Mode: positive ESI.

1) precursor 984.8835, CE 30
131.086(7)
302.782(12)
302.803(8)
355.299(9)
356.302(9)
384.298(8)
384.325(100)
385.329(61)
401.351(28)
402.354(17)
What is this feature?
Unknown. tR 21.2 min.

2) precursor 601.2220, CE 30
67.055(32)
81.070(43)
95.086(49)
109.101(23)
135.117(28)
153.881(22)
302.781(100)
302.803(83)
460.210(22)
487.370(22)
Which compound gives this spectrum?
No confident match or formula. tR 21.2 min.

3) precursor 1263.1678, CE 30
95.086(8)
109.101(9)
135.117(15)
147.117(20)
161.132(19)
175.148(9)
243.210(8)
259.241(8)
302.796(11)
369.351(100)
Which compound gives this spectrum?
Ion formula C86H152NO4+; adduct and structure open. Another ion of the same compound would help confirm this. tR 21.2 min.

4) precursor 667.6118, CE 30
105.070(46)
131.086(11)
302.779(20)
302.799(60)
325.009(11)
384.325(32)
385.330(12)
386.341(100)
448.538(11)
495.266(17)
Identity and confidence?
Unassigned. tR 21.2 min.

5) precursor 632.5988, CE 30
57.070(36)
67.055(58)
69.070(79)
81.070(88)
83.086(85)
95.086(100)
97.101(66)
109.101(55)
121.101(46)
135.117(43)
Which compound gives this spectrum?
No confident match or formula. The spectrum may be mixed. tR 21.2 min.

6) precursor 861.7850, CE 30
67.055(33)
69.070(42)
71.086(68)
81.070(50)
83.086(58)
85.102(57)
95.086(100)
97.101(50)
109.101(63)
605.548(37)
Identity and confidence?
No annotation. tR 21.2 min.

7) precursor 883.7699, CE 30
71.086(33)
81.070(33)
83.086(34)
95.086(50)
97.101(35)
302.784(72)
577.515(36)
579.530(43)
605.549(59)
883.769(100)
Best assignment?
Unassigned. tR 21.2 min.

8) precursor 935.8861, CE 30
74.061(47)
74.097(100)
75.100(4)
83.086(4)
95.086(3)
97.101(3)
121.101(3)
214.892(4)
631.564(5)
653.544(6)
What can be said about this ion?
Not annotated. tR 21.2 min.

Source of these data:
Acquired on: Thermo Q Exactive HF-X Orbitrap
Preparation in this study: Cells treated 24 h, MTBE/methanol lipid extraction with SPLASH LIPIDOMIX internal standard; reversed phase C30 LC, Q Exactive HF-X, polarity switching, MS 200-1400 m/z.
Study design: Hep3B liver cells expressing wild type or I148M mutant PNPLA3 were grown with or without oleic acid to study effects on the cellular lipidome. The design crosses genotype with oleic acid supplementation, with three biological replicates and technical injections each.
Run type: pooled QC
Method: data-dependent MS2, positive mode
Sample: material: Hep3B Cells; chromatography: Reversed phase; Thermo Accucore C30 (150 x 2.1mm,2.6um)
Project: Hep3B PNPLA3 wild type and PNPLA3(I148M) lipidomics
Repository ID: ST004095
